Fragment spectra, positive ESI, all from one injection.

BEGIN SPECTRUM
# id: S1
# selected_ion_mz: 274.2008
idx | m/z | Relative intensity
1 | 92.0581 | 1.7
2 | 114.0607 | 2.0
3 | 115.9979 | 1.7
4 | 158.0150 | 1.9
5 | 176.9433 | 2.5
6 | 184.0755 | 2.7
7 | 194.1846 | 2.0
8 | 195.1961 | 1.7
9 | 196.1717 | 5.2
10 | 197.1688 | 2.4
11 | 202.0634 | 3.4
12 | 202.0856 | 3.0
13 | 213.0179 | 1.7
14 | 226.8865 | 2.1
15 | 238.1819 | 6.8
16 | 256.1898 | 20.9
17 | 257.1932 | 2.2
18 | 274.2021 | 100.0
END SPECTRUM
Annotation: Tentative composition C14H28NO4+. Retention 2.0 min.

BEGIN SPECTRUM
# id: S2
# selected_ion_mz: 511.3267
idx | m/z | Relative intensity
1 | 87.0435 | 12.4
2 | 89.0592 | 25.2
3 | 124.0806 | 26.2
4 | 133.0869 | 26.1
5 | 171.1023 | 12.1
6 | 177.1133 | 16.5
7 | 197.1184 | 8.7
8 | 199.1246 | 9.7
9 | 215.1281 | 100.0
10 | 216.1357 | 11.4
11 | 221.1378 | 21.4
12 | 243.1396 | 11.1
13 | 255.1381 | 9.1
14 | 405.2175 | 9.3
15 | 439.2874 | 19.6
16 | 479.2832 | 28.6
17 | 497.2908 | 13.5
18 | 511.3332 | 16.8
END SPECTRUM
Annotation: Tentative composition C28H47O8+. A better scan would help confirm this. Retention 3.8 min.
Peak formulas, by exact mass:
87.0435 C4H7O2+
215.1281 C11H19O4+
255.1381 C17H19O2+

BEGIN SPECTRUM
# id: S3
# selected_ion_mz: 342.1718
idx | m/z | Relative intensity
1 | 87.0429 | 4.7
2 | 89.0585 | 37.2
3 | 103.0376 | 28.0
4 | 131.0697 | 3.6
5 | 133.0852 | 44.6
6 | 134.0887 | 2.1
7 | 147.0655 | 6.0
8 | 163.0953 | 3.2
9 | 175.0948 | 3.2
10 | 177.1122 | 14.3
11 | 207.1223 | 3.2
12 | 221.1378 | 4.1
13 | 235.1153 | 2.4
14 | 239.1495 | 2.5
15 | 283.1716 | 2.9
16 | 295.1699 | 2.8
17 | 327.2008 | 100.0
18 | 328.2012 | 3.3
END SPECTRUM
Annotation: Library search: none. No formula scored well. By mass alone: 103.0376 C4H7O3+, 89.0585 C4H9O2+. Possible markers: 89.0585 (polyethylene glycol unit). Retention 2.4 min.

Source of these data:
Source: Homo sapiens
Mass spectrometer: maXis impact HD
Preparation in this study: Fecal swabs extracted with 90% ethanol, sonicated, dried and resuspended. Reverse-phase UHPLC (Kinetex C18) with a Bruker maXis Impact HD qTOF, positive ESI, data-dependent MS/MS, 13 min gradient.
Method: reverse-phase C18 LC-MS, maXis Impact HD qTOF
Material: stool (fecal swab)
Extract: 90% ethanol-water
Data set: American Gut Phase 1 - Metabolomics
